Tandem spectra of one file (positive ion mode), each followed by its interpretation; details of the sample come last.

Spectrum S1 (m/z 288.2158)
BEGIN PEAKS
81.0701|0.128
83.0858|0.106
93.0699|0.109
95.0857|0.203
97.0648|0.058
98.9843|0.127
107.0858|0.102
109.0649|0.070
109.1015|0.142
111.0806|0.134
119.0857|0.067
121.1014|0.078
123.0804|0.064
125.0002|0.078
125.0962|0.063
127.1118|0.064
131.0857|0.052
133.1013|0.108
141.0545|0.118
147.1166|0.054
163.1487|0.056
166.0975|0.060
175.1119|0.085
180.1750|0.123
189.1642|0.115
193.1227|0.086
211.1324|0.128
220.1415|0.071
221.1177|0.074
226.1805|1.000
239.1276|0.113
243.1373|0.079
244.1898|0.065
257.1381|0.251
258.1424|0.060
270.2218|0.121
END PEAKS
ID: Candidate ion formulas, none certain: C15H30NO4+ 0.19. Low-mass fragments fit 109.1015 C8H13+, 95.0857 C7H11+, 83.0858 C6H11+, 81.0701 C6H9+. Eluted at 7.4 min.

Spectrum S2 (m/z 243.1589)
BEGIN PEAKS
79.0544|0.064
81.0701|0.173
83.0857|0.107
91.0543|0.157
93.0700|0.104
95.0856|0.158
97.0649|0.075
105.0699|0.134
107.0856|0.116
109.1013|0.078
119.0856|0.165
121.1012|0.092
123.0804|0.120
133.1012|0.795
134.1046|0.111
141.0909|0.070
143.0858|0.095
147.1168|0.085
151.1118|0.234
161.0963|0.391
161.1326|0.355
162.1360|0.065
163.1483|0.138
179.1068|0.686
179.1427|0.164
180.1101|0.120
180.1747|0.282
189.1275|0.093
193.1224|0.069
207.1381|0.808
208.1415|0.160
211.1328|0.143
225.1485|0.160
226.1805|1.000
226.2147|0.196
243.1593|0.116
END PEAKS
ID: Ion C13H23O4+, likely [M+H]+ of C13H22O4; structure open. Eluted at 7.3 min.
Possible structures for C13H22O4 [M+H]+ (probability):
  dimethyl undec-3-enedioate, COC(=O)CC=CCCCCCCC(=O)OC, p=37%
  dimethyl 5-methylidenedecanedioate, C=C(CCCCC(=O)OC)CCCC(=O)OC, p=3%
  not listed, p=60%
Peak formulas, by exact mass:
  79.0544 C6H7+
  81.0701 C6H9+
  83.0857 C6H11+
  91.0543 C7H7+
  93.0700 C7H9+
  95.0856 C7H11+
  97.0649 C6H9O+
  105.0699 C8H9+
  107.0856 C8H11+
  109.1013 C8H13+
  119.0856 C9H11+
  121.1012 C9H13+
  123.0804 C8H11O+
  133.1012 C10H13+
  141.0909 C8H13O2+
  143.0858 C11H11+
  147.1168 C11H15+ (C2H8O4 lost)
  151.1118 C10H15O+ (C3H8O3 lost)
  161.0963 C11H13O+ (C2H10O3 lost)
  161.1326 C12H17+ (CH6O4 lost)
  163.1483 C12H19+ (CH4O4 lost)
  179.1068 C11H15O2+ (C2H8O2 lost)
  179.1427 C12H19O+ (CH2O2 + H2O lost)
  189.1275 C13H17O+ (3 H2O lost)
  193.1224 C12H17O2+ (CH6O2 lost)
  207.1381 C13H19O2+ (2 H2O lost)
  211.1328 C12H19O3+ (CH4O lost)
  225.1485 C13H21O3+ (H2O lost)
  243.1593 C13H23O4+ (precursor)

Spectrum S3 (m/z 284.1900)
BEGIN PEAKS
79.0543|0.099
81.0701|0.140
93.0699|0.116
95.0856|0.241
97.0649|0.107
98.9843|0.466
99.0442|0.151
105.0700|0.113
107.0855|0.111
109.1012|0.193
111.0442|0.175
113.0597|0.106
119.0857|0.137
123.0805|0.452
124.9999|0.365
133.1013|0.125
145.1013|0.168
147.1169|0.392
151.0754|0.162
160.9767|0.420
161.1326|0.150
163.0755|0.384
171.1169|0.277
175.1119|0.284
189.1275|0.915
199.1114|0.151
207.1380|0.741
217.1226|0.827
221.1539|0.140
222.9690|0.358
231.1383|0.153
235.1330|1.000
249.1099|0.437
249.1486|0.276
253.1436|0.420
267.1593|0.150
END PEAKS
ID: Low-mass fragments fit 161.1326 C12H17+, 147.1169 C11H15+, 133.1013 C10H13+, 119.0857 C9H11+, 109.1012 C8H13+, 107.0855 C8H11+, 105.0700 C8H9+, 95.0856 C7H11+, 93.0699 C7H9+, 81.0701 C6H9+, 79.0543 C6H7+. Eluted at 7.4 min.

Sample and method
Source given for the study: environmental samples
Mass spectrometer: Q Exactive
Preparation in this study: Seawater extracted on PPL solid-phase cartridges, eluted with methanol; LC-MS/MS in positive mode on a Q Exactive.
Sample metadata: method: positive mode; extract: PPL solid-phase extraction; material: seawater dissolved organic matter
Title: Marine DOM Hawaii K-Bay Survey
